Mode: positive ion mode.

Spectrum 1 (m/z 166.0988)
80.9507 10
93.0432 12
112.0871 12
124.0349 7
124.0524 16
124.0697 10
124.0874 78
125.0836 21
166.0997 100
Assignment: Mass differences fit C2H2O to 124.0874, C3H6 to 124.0524. It comes off at 13.6 min.

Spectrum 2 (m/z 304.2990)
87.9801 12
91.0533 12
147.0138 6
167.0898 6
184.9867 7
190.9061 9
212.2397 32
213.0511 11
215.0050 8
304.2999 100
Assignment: Ion formula C21H38N+; adduct and structure open. It comes off at 13.6 min.

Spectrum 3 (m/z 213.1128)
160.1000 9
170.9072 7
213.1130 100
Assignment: Tentatively Cc1cc2ncccc2c2nc(N)n(C)c12 (C12H12N4, [M+H]+). This scan alone may not settle the call. It comes off at 13.6 min.
Ranked candidates for C12H12N4 [M+H]+: Cc1cc2ncccc2c2nc(N)n(C)c12, p=65%; other, p=35%

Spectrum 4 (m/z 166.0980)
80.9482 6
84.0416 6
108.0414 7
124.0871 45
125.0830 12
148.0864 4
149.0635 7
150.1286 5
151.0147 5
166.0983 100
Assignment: Ion C8H12N3O+, likely [M+H]+ of C8H11N3O; structure open. This scan alone may not settle the call. It comes off at 13.6 min.
Ranked candidates for C8H11N3O [M+H]+: N-(4,6-dimethylpyrimidin-2-yl)acetamide, CC(=O)Nc1nc(C)cc(C)n1, p=28%; N-(2,4-diaminophenyl)acetamide, CC(=O)Nc1ccc(N)cc1N, p=4%; other, p=68%
Peak formulas, by exact mass: 124.0871: C6H10N3+; 148.0864: C8H10N3+; 166.0983: C8H12N3O+ precursor

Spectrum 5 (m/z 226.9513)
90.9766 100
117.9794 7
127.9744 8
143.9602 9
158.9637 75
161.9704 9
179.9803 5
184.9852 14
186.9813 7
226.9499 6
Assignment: Likely inorganic or metal-containing ion. It comes off at 13.6 min.

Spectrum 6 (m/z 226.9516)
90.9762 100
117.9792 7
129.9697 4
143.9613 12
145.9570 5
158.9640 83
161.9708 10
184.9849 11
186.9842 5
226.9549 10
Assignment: Likely inorganic or metal-containing ion. It comes off at 13.6 min.

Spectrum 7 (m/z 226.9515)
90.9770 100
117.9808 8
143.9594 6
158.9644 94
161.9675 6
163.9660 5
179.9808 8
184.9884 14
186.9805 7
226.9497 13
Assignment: Likely inorganic or metal-containing ion. It comes off at 13.7 min.

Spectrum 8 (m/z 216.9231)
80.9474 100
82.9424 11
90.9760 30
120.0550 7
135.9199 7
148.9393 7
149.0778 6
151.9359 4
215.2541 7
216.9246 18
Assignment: Reads as salt cluster ion (C2O2ClF3Na3+). It comes off at 13.7 min.

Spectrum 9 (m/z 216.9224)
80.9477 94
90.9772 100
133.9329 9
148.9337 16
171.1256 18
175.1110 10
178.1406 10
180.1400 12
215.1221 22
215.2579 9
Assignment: Likely inorganic or metal-containing ion. It comes off at 13.7 min.

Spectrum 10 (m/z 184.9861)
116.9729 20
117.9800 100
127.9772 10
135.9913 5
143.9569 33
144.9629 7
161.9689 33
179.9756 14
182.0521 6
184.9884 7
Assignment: Likely inorganic or metal-containing ion. It comes off at 13.7 min.

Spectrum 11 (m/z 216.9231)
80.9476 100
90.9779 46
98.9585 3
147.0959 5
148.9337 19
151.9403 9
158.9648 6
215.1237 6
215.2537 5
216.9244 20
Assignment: Reads as salt cluster ion (C2H2O4ClNa4+). It comes off at 13.7 min.

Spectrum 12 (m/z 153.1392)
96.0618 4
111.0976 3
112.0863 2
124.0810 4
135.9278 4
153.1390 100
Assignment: Tentative composition C9H17N2+. This scan alone may not settle the call. It comes off at 13.7 min.

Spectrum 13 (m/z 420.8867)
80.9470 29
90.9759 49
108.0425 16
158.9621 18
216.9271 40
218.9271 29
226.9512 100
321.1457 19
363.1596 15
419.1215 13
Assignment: Likely inorganic or metal-containing ion. This scan alone may not settle the call. It comes off at 13.7 min.

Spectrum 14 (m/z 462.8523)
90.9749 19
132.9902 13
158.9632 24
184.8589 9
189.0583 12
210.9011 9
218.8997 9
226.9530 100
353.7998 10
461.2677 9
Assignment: Likely inorganic or metal-containing ion. This scan alone may not settle the call. It comes off at 13.7 min.

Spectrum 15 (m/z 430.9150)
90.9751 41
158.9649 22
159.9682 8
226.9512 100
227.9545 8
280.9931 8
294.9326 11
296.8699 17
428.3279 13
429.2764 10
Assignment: Likely inorganic or metal-containing ion. It comes off at 13.7 min.

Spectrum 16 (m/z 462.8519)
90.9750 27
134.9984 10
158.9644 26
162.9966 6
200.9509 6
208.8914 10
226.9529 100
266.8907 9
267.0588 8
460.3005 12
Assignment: Likely inorganic or metal-containing ion. It comes off at 13.7 min.

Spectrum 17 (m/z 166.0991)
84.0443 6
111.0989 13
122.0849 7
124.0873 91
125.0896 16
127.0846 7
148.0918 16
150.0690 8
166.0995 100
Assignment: Mass differences fit C2H2O to 124.0873. It comes off at 13.8 min.

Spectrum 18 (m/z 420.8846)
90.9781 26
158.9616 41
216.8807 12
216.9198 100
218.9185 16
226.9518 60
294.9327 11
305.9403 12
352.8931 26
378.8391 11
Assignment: Likely inorganic or metal-containing ion. This scan alone may not settle the call. It comes off at 13.8 min.

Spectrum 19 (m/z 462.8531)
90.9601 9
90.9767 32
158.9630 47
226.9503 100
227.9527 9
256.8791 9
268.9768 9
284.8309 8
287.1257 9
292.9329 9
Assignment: Likely inorganic or metal-containing ion. This scan alone may not settle the call. It comes off at 13.8 min.

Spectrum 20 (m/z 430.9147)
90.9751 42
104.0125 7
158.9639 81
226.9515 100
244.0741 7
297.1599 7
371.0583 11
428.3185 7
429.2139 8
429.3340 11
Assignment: Likely inorganic or metal-containing ion. It comes off at 13.8 min.

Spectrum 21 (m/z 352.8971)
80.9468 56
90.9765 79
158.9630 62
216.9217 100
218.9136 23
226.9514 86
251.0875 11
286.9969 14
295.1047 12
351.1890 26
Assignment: Likely inorganic or metal-containing ion. It comes off at 13.8 min.

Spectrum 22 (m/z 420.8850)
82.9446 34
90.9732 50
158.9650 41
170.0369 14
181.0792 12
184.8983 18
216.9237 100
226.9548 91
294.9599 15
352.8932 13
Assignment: Likely inorganic or metal-containing ion. It comes off at 13.8 min.

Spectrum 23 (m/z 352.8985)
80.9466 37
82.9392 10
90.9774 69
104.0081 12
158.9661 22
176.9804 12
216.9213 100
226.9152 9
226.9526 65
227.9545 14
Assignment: Likely inorganic or metal-containing ion. It comes off at 13.8 min.

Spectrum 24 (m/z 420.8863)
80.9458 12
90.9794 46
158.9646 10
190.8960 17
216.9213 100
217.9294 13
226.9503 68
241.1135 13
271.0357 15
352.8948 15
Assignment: Likely inorganic or metal-containing ion. This scan alone may not settle the call. It comes off at 13.8 min.

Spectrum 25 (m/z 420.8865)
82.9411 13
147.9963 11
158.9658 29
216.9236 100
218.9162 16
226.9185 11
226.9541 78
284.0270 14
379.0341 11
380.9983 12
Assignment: Likely inorganic or metal-containing ion. This scan alone may not settle the call. It comes off at 13.9 min.

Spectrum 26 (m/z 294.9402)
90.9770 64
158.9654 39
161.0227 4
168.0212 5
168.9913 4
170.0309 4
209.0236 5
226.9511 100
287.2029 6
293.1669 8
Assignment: Reads as salt cluster ion (C4O4F6Na3+). It comes off at 13.9 min.

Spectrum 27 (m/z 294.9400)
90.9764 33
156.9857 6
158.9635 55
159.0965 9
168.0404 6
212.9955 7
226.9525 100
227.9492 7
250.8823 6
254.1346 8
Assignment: Reads as salt cluster ion (C4O4F6Na3+). It comes off at 13.9 min.

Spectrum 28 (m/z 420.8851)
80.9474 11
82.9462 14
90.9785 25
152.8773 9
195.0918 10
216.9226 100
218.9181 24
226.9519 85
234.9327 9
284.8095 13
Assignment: Likely inorganic or metal-containing ion. This scan alone may not settle the call. It comes off at 13.9 min.

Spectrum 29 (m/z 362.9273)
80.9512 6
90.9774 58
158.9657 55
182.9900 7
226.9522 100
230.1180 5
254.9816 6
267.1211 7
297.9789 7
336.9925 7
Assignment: Likely inorganic or metal-containing ion. It comes off at 13.9 min.

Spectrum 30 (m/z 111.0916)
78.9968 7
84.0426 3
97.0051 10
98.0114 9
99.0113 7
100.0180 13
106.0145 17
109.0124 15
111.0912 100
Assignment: Tentative composition C6H11N2+. It comes off at 13.9 min.

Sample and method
Organism: Mus musculus
Acquired on: maXis
Study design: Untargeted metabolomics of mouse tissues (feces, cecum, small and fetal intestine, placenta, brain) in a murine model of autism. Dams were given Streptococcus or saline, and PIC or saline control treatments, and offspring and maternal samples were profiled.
Data set: CalTech murine model autism study
Tags: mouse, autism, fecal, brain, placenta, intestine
